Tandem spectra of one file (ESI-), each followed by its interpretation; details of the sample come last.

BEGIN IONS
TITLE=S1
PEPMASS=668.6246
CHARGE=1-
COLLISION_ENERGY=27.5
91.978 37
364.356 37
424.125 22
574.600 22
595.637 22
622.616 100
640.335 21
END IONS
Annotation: The ion is C41H82NO5-. A better scan would help confirm this. RT 17.2 min.

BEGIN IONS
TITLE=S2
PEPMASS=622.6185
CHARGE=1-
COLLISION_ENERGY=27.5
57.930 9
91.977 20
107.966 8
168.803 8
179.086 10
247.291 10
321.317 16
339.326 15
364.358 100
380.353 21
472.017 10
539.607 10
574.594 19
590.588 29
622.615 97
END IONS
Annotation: Likely formula C40H81NO3 ([M-H]-, ion C40H80NO3-). A better scan would help confirm this. RT 17.2 min.
Peak assignments: 622.615 precursor; 590.588 C39H76NO2- loss of CH4O; 574.594 C39H76NO- loss of CH4O2; 380.353 C24H46NO2-; 364.358 C24H46NO-; 339.326 C22H43O2-; 321.317 C22H41O-

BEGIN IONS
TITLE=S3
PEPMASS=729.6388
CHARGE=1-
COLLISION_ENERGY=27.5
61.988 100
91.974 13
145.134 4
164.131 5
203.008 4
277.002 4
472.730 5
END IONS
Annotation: Formula candidates: C42H85N2O7- (82% of fragment height). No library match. RT 17.3 min.

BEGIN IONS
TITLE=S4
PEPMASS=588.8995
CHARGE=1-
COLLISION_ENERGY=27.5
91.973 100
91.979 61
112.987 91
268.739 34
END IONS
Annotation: Likely inorganic or metal-containing ion. RT 17.3 min.

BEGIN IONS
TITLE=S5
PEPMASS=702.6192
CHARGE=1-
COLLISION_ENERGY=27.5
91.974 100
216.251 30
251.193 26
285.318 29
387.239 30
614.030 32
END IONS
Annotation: The ion is C42H85ClNO4-. Another ion of the same compound would help confirm this. Much of the strong signal is not assigned to this ion. RT 17.3 min.

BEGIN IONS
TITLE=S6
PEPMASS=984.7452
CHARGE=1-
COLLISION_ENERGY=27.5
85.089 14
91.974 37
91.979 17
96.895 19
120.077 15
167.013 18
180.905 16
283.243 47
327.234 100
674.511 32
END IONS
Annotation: Likely formula C59H104NO8P ([M-H]-, ion C59H103NO8P-). A better scan would help confirm this. RT 17.3 min.
Ranked candidates for C59H104NO8P [M-H]-: 0.25 CCC=CCC=CCC=CCC=CCC=CCC=CCCC(=O)OC(COC=CCCCCCCCCCCCCCC)COP(=O)(O)OCCNC(=O)CCCCCCCCCCCCCCC; 0.14 CCC=CCC=CCC=CCC=CCC=CCC=CCCC(=O)OC(COC=CCCCCCCCCCCCCCCCC)COP(=O)(O)OCCNC(=O)CCCCCCCCCCCCC; 0.61 something else
Peak assignments: 674.511 C37H73NO7P-; 283.243 C21H31-

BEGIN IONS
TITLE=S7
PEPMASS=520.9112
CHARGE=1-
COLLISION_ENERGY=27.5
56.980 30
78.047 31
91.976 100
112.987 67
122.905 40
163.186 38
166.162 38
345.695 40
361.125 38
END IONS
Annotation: Likely inorganic or metal-containing ion. RT 17.3 min.

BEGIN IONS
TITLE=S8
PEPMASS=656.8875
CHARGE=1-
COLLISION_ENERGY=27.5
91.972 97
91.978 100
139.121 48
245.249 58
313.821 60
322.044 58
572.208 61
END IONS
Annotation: Likely inorganic or metal-containing ion. A better scan would help confirm this. RT 17.4 min.

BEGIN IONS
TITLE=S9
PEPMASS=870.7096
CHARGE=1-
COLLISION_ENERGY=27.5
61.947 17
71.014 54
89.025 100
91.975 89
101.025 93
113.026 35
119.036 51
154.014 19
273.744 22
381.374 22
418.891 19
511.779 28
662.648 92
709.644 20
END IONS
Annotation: Tentative composition C50H96NO10-. A better scan would help confirm this. RT 17.5 min.
Peak assignments: 709.644 C44H85O6-; 662.648 C43H84NO3-; 381.374 C25H49O2-; 154.014 C6H4NO4-; 119.036 C4H7O4-; 113.026 C5H5O3-; 101.025 C4H5O3-; 89.025 C3H5O3-; 71.014 C3H3O2-

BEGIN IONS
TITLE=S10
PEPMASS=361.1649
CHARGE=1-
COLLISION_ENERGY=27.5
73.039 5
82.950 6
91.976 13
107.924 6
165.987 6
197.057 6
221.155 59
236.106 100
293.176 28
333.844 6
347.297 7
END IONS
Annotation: Formula candidates: C20H25O6- (61% of fragment height). Top candidate: [M-H]- of C20H26O6. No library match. RT 17.6 min.

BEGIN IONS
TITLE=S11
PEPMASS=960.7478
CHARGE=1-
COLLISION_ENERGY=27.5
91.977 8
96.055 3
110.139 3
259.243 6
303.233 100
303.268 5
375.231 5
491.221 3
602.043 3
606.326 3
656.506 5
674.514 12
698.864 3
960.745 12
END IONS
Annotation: [M-H]- of C57H104NO8P; a weak lead is CCCCCC=CCC=CCC=CCC=CCCCC(=O)OC(COC=CCCCCCCCCCCCCCCCCCC)COP(=O)(O)OCCNC(=O)CCCCCCCCCCC or something close to it. RT 17.6 min.
Ranked candidates for C57H104NO8P [M-H]-: 0.30 CCCCCC=CCC=CCC=CCC=CCCCC(=O)OC(COC=CCCCCCCCCCCCCCC)COP(=O)(O)OCCNC(=O)CCCCCCCCCCCCCCC; 0.10 CCC=CCC=CCC=CCC=CCCCCCCC(=O)OC(COC=CCCCCCCCCCCCCCCCC)COP(=O)(O)OCCNC(=O)CCCCCCCCCCCCC; 0.08 CCCCCC=CCC=CCC=CCC=CCCCC(=O)OC(COC=CCCCCCCCCCCCC)COP(=O)(O)OCCNC(=O)CCCCCCCCCCCCCCCCC; 0.04 CCCCCC=CCC=CCC=CCC=CCCCC(=O)OC(COC=CCCCCCCCCCCCCCCCCCC)COP(=O)(O)OCCNC(=O)CCCCCCCCCCC; 0.03 CCCCCC=CCC=CCC=CCC=CCCCC(=O)OC(COC=CCCCCCCCCCCCCCCCCCCCC)COP(=O)(O)OCCNC(=O)CCCCCCCCC; 0.45 something else
Peak assignments: 960.745 precursor; 674.514 C37H73NO7P-; 656.506 C37H71NO6P-; 375.231 C19H36O5P-; 303.233 C20H31O2-; 259.243 C19H31-

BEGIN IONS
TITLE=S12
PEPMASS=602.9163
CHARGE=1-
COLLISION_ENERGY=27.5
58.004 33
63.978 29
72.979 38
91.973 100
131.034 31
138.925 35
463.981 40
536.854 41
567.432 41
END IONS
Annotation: Likely inorganic or metal-containing ion. RT 17.6 min.

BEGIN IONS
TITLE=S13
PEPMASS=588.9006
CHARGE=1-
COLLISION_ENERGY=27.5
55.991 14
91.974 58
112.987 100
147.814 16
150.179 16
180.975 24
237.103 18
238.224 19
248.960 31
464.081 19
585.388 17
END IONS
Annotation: Likely inorganic or metal-containing ion. RT 17.7 min.

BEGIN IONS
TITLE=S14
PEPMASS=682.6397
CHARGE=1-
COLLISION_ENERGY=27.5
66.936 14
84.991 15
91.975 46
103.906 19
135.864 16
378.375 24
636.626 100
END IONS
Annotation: Tentative composition C42H84NO5-. Another ion of the same compound would help confirm this. RT 17.8 min.

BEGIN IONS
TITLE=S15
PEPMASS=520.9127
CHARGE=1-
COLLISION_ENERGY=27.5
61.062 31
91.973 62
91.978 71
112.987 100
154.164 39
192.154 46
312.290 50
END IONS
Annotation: Likely inorganic or metal-containing ion. A better scan would help confirm this. RT 17.8 min.

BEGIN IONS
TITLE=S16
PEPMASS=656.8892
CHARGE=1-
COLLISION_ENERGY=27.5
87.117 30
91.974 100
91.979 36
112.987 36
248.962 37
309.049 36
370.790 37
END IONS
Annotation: Likely inorganic or metal-containing ion. RT 17.8 min.

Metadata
Sample origin: Mus musculus
Mass spectrometer: Thermo Q Exactive Orbitrap
Medium: linoleic acid-enriched diet
Material: blood plasma
Treatment: dimethyl fumarate
Sample metadata: sample source: Plasma; chromatography: Reversed phase; Thermo Acclaim C30 (150 x 2.1mm,3um); diet: LA
Dataset: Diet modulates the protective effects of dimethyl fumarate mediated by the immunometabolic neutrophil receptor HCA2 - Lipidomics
